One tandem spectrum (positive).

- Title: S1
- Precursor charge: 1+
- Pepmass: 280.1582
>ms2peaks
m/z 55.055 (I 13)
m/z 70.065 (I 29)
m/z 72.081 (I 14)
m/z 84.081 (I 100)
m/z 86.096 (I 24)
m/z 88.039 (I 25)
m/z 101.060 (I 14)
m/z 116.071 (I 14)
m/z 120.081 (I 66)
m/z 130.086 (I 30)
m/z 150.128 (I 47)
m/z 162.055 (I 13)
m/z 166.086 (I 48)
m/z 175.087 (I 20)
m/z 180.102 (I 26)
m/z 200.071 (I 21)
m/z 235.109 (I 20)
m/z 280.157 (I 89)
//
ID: Low-mass fragments fit 150.128 C10H16N+, 120.081 C8H10N+, 116.071 C5H10NO2+, 88.039 C3H6NO2+, 86.096 C5H12N+, 84.081 C5H10N+, 72.081 C4H10N+, 70.065 C4H8N+. Possible markers: 120.081 (phenylalanine immonium), 86.096 (leucine or isoleucine immonium), 84.081 (lysine or pipecolate immonium). Formula candidates: C12H26NO4S+ 0.11. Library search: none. Elutes at 1.1 min.

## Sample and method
Organism: Mus musculus
Mass spectrometer: Q Exactive
Preparation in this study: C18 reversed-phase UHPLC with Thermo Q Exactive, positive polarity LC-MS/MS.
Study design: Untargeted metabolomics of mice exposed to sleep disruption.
Strain: C57BL/6N
Treatment: sleep disruption (group not specified)
Method: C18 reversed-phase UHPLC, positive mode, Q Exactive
Data set: ONR MouseStudy
